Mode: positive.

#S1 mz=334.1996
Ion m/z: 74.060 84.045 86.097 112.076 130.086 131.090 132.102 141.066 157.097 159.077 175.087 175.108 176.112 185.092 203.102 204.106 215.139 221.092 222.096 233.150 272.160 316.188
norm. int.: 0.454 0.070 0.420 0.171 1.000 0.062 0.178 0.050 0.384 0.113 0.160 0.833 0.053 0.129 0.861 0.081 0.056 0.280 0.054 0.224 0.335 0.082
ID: [M+H]+ of C14H27N3O6; a weak lead is Thr-Thr-Leu, CC(C)CC(NC(=O)C(NC(=O)C(N)C(C)O)C(C)O)C(=O)O or something close to it. Observed at 1.2 min.
Assigned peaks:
  m/z 316.188 C14H26N3O5+ (H2O lost)
  m/z 272.160 C12H22N3O4+ (C2H6O2 lost)
  m/z 233.150 C10H21N2O4+
  m/z 221.092 C11H13N2O3+
  m/z 215.139 C10H19N2O3+
  m/z 203.102 C8H15N2O4+
  m/z 185.092 C8H13N2O3+
  m/z 175.108 C7H15N2O3+
  m/z 175.087 C10H11N2O+
  m/z 159.077 C6H11N2O3+
  m/z 157.097 C7H13N2O2+
  m/z 141.066 C6H9N2O2+
  m/z 132.102 C6H14NO2+
  m/z 130.086 C6H12NO2+
  m/z 112.076 C6H10NO+
  m/z 86.097 C5H12N+
  m/z 84.045 C4H6NO+
  m/z 74.060 C3H8NO+
Candidates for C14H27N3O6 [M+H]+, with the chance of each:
  Thr-Thr-Leu, CC(C)CC(NC(=O)C(NC(=O)C(N)C(C)O)C(C)O)C(=O)O: 19%
  Thr-Thr-Ile, CCC(C)C(NC(=O)C(NC(=O)C(N)C(C)O)C(C)O)C(=O)O: 7%
  other: 74%

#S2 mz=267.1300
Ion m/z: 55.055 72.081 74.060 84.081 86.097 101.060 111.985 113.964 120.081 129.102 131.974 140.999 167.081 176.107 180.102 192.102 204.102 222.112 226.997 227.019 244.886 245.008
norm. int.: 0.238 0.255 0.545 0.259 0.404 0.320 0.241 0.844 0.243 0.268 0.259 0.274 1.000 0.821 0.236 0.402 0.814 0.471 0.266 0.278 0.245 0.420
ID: Small ions: 86.097 C5H12N+, 84.081 C5H10N+, 74.060 C3H8NO+, 72.081 C4H10N+, 55.055 C4H7+. Observed at 1.2 min.

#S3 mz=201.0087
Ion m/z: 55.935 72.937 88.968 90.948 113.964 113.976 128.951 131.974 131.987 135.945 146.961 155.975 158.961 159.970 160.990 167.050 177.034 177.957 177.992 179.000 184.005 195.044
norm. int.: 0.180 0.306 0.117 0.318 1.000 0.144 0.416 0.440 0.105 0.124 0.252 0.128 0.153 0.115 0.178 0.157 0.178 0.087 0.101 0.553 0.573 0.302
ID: Reads as iron adduct ion (FeC7H10N2Na+). Observed at 1.2 min.

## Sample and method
Sample origin: Rattus norvegicus
Instrument: Q Exactive
Sample metadata: material: feces
Study: ONR RatStudy
MassIVE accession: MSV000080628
